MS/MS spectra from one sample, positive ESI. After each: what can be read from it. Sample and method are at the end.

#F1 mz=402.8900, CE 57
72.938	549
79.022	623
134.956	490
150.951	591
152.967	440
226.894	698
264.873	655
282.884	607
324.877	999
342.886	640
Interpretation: Likely inorganic or metal-containing ion. RT = 36 s

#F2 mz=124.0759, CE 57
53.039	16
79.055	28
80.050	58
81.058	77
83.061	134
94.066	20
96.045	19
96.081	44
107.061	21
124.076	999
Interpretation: Likely formula C7H9NO ([M+H]+, ion C7H10NO+). Likely class: Pyridines and derivatives. The spectrum may be mixed. RT = 45 s.
Peak formulas, by exact mass: m/z 53.039 C4H5+ (C3H5NO lost); m/z 79.055 C6H7+ (CH3NO lost); m/z 80.050 C5H6N+ (C2H4O lost); m/z 94.066 C6H8N+ (CH2O lost); m/z 96.045 C5H6NO+ (C2H4 lost); m/z 96.081 C6H10N+ (CO lost); m/z 124.076 C7H10NO+ (precursor)

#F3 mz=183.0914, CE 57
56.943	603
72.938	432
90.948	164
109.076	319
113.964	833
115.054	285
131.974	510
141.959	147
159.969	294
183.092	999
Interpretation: Ion formula probably C12H11N2+. Some main peaks are unassigned, so the spectrum may be mixed. The spectrum may be mixed. RT = 58 s

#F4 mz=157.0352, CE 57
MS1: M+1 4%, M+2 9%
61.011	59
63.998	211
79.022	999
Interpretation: Ion formula C4H13O2S2+; adduct and structure open. RT = 42 s.
Peak formulas, by exact mass: m/z 61.011 C2H5S+ (C2H8O2S lost); m/z 79.022 C2H7OS+ (C2H6OS lost)

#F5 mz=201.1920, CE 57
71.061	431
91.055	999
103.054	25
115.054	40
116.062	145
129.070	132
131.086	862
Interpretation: No confident formula. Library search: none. The spectrum may be mixed. RT = 58 s

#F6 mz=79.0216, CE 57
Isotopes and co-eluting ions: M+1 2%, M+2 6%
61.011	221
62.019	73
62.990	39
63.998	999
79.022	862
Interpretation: C2H6OS, seen as [M+H]+; assigned to Dimethyl sulfoxide, C[S+](C)[O-]. RT = 37 s.
Structure candidates for C2H6OS [M+H]+, most likely first: 90% Dimethyl sulfoxide, C[S+](C)[O-]; 10% other
Peak formulas, by exact mass: m/z 61.011 C2H5S+ (H2O lost); m/z 79.022 C2H7OS+ (precursor)

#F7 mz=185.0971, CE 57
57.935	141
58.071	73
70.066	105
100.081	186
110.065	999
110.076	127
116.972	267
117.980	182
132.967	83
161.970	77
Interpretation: Precursor loses C2H5NO2 to 110.065. No confident formula. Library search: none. The spectrum may be mixed. RT = 48 s

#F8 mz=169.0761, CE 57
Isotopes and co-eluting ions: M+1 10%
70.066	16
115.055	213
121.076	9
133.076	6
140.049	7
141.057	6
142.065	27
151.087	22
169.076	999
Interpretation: [M+H]+ of C11H8N2; a weak lead is Norharman, c1ccc2c(c1)[nH]c1cnccc12 or something close to it. Likely class: Indoles and derivatives. RT = 46 s.
Structure candidates for C11H8N2 [M+H]+, most likely first: 38% Norharman, c1ccc2c(c1)[nH]c1cnccc12; 4% 5-Carboline, c1ccc2c(c1)[nH]c1ccncc12; 58% other
Peak formulas, by exact mass: m/z 115.055 C9H7+ (C2H2N2 lost); m/z 142.065 C10H8N+ (HCN lost); m/z 169.076 C11H9N2+ (precursor)

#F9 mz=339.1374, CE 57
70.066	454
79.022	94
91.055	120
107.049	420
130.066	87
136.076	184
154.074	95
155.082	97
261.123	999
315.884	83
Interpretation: Ion formula probably C16H23N2O4S+. RT = 40 s.
Peak formulas, by exact mass: m/z 70.066 C4H8N+; m/z 79.022 C2H7OS+; m/z 91.055 C7H7+; m/z 107.049 C7H7O+; m/z 130.066 C9H8N+; m/z 136.076 C8H10NO+; m/z 155.082 C7H11N2O2+; m/z 261.123 C14H17N2O3+ (C2H6OS lost)

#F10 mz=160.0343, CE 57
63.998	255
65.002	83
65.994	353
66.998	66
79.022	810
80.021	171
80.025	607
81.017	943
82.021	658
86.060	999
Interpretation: No confident formula. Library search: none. RT = 36 s

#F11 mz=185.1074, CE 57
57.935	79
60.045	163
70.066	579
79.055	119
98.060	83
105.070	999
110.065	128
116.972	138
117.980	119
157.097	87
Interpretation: [M]+ of C12H13N2; a weak lead is 1-[(3-methylphenyl)methyl]pyrazin-1-ium, Cc1cccc(C[n+]2ccncc2)c1 or something close to it. The spectrum may be mixed. RT = 52 s.
Structure candidates for C12H13N2 [M]+, most likely first: 43% 1-[(3-methylphenyl)methyl]pyrazin-1-ium, Cc1cccc(C[n+]2ccncc2)c1; 14% 1-[(4-methylphenyl)methyl]pyrazin-1-ium, Cc1ccc(C[n+]2ccncc2)cc1; 7% 1-[(2-methylphenyl)methyl]pyrazin-1-ium, Cc1ccccc1C[n+]1ccncc1; 4% 1-(2-phenylethyl)pyrazin-1-ium, c1ccc(CC[n+]2ccncc2)cc1; 32% other
Peak formulas, by exact mass: m/z 70.066 C4H8N+; m/z 79.055 C6H7+; m/z 105.070 C8H9+ (C4H4N2 lost)

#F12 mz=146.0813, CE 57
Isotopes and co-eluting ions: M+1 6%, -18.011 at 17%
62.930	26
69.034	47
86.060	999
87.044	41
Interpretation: Likely 4-acetamidobutanoate, CC(=O)NCCCC(=O)O (C6H11NO3, [M+H]+). RT = 43 s.
Structure candidates for C6H11NO3 [M+H]+, most likely first: 76% 4-acetamidobutanoate, CC(=O)NCCCC(=O)O; 24% other
Peak formulas, by exact mass: m/z 69.034 C4H5O+ (C2H7NO2 lost); m/z 86.060 C4H8NO+ (*CCNC(C)=O); m/z 87.044 C4H7O2+ (*CCCC(=O)O)

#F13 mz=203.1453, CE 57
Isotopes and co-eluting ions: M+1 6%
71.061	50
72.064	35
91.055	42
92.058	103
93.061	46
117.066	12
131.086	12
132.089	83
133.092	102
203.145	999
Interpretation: Ion formula probably C13H17N2+. What was isolated is the M+2 isotope of that ion. RT = 52 s

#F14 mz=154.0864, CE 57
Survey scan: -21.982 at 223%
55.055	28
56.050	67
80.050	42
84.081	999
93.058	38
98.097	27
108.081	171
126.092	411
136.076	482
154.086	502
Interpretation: Likely formula C8H11NO2 ([M+H]+, ion C8H12NO2+). RT = 38 s.
Peak formulas, by exact mass: m/z 56.050 C3H6N+ (C5H6O2 lost); m/z 80.050 C5H6N+ (C3H6O2 lost); m/z 84.081 C5H10N+ (C3H2O2 lost); m/z 108.081 C7H10N+ (CH2O2 lost); m/z 126.092 C7H12NO+ (CO lost); m/z 136.076 C8H10NO+ (H2O lost); m/z 154.086 C8H12NO2+ (precursor)

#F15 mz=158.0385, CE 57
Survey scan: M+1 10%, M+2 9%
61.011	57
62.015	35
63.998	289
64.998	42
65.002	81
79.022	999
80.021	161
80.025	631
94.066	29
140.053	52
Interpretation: Ion formula C4H13O2S2+; adduct and structure open. What was isolated is the M+1 isotope of that ion. RT = 36 s

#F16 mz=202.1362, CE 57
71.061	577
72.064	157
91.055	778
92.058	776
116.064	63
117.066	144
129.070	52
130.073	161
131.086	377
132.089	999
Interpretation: Low-mass fragments fit 131.086 C10H11+, 91.055 C7H7+, 71.061 C3H7N2+. No confident formula. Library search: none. The spectrum may be mixed. RT = 58 s

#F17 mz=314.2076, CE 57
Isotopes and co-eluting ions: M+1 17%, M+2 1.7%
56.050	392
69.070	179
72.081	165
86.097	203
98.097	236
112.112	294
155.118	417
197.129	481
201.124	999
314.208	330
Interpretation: Likely formula C15H27N3O4 ([M+H]+, ion C15H28N3O4+). Likely class: Carboxylic acids and derivatives. RT = 48 s.
Peak formulas, by exact mass: m/z 56.050 C3H6N+; m/z 69.070 C5H9+; m/z 72.081 C4H10N+; m/z 86.097 C5H12N+; m/z 98.097 C6H12N+; m/z 112.112 C7H14N+; m/z 155.118 C8H15N2O+; m/z 197.129 C10H17N2O2+; m/z 201.124 C9H17N2O3+; m/z 314.208 C15H28N3O4+ (precursor)

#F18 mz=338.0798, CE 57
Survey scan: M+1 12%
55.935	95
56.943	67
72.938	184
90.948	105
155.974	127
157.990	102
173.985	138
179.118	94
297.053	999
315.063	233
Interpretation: Reads as iron adduct ion (FeC13H20N3O4+). RT = 55 s

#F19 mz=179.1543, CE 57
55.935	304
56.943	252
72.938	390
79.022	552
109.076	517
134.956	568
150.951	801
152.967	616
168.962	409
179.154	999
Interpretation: Ion formula probably C11H19N2+. Some main peaks are unassigned, so the spectrum may be mixed. The spectrum may be mixed. RT = 43 s

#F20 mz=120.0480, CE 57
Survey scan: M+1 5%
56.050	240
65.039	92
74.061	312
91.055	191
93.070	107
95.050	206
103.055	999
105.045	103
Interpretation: Ion formula C4H10NOS+; adduct and structure open. Another ion of the same compound would help confirm this. RT = 44 s

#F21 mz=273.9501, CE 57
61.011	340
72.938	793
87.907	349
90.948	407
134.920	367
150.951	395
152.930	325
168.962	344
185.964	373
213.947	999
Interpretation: Likely inorganic or metal-containing ion. RT = 40 s

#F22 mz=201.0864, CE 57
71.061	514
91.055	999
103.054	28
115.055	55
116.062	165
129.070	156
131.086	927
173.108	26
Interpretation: Low-mass fragments fit 71.061 C3H7N2+. No confident formula. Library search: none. The spectrum may be mixed. RT = 57 s

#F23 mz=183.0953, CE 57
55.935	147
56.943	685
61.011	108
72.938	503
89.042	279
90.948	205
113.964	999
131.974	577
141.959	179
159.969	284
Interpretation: Likely inorganic or metal-containing ion. The spectrum may be mixed. RT = 54 s

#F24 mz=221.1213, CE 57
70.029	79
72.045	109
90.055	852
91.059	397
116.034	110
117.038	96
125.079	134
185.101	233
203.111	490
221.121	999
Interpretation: Ion formula C9H18NO5+; adduct and structure open. What was isolated is the M+1 isotope of that ion. RT = 57 s

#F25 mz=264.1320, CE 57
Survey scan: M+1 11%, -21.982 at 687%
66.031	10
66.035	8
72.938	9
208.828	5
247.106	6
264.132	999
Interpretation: [M+Na]+ of C11H19N3O3; a weak lead is CC(C)CC1NC(=O)C(CCC(N)=O)NC1=O or something close to it. Likely class: Carboxylic acids and derivatives. Another ion of the same compound would help confirm this. RT = 58 s.
Peak formulas, by exact mass: m/z 66.031 C2H5NNa+; m/z 66.035 C4H4N+; m/z 247.106 C11H16N2NaO3+ (NH3 lost); m/z 264.132 C11H19N3NaO3+ (precursor)

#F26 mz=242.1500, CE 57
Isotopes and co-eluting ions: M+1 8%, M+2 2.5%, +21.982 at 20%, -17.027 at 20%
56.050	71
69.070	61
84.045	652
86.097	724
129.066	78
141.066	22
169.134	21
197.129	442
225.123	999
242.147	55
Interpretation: [M+H]+ of C11H19N3O3; a weak lead is CC(C)CC1NC(=O)C(CCC(N)=O)NC1=O or something close to it. Likely class: Carboxylic acids and derivatives. RT = 59 s.
Structure candidates for C11H19N3O3 [M+H]+, most likely first: 64% CC(C)CC1NC(=O)C(CCC(N)=O)NC1=O; 3% 3-(5-butan-2-yl-3,6-dioxopiperazin-2-yl)propanamide, CCC(C)C1NC(=O)C(CCC(N)=O)NC1=O (in silico); 33% other
Peak formulas, by exact mass: m/z 56.050 C3H6N+; m/z 69.070 C5H9+; m/z 84.045 C4H6NO+; m/z 86.097 C5H12N+; m/z 129.066 C5H9N2O2+; m/z 197.129 C10H17N2O2+ (CH3NO lost); m/z 225.123 C11H17N2O3+ (NH3 lost)

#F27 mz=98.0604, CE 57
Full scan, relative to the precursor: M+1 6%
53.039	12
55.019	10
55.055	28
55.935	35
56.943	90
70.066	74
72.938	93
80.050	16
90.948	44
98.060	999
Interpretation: Ion formula C5H8NO+; adduct and structure open. May be an in-source fragment. RT = 45 s

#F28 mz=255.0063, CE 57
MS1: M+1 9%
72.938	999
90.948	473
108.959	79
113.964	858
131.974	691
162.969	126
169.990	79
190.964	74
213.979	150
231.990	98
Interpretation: Likely inorganic or metal-containing ion. RT = 60 s

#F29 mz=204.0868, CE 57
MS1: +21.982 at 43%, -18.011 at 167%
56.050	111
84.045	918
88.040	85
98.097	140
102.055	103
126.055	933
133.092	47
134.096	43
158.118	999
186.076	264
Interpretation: Ion formula C8H14NO5+; adduct and structure open. RT = 56 s.
Structure candidates, most likely first: 21% N-acetylglucosamine, CC(=O)NC1C(O)OC(CO)C(O)C1O as [M+H-H2O]+; 7% CC1=NC2C(O1)OC(CO)C(O)C2O as [M+H]+; 6% CC(=O)NC1C2OCC(O2)C(O)C1O as [M+H]+; 3% 2-Acetamidoglucal, CC(=O)NC1=COC(CO)C(O)C1O as [M+H]+; 63% other
Peak formulas, by exact mass: m/z 56.050 C3H6N+; m/z 84.045 C4H6NO+; m/z 88.040 C3H6NO2+; m/z 98.097 C6H12N+; m/z 102.055 C4H8NO2+; m/z 126.055 C6H8NO2+ (C2H6O3 lost); m/z 186.076 C8H12NO4+ (H2O lost)

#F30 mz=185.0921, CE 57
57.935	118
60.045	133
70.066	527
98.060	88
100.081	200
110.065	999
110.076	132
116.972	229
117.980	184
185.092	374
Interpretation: Likely formula C8H12N2O3 ([M+H]+, ion C8H13N2O3+). Some main peaks are unassigned, so the spectrum may be mixed. The spectrum may be mixed. RT = 49 s

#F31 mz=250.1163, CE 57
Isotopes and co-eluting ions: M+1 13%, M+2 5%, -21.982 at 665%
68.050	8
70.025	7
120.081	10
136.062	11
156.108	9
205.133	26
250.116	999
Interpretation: Ion formula C10H17N3NaO3+; adduct and structure open. Another ion of the same compound would help confirm this. RT = 50 s

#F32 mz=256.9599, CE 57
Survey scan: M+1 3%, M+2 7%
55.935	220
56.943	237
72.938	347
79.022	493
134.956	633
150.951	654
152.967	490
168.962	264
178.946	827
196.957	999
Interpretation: Likely inorganic or metal-containing ion. RT = 38 s

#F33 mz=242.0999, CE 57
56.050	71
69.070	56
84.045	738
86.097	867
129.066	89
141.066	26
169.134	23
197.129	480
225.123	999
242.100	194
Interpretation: Ion formula C9H17NNaO5+; adduct and structure open. Another ion of the same compound would help confirm this. The spectrum may be mixed. RT = 58 s.
Peak formulas, by exact mass: m/z 56.050 C3H6N+; m/z 69.070 C5H9+; m/z 84.045 C4H6NO+; m/z 86.097 C5H12N+; m/z 242.100 C9H17NNaO5+ (precursor)

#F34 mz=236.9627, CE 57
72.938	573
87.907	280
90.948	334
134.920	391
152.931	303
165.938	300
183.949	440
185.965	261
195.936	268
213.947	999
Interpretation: Likely inorganic or metal-containing ion. RT = 44 s

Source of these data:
Mass spectrometer: Thermo Q Exactive HF hybrid Orbitrap
Material: bacterial growth medium
Medium: Brain Heart Infusion
Treatment: Tetrahydrozolinehydrochloride
Dose: 20 µM
Run type: medium control
Dataset: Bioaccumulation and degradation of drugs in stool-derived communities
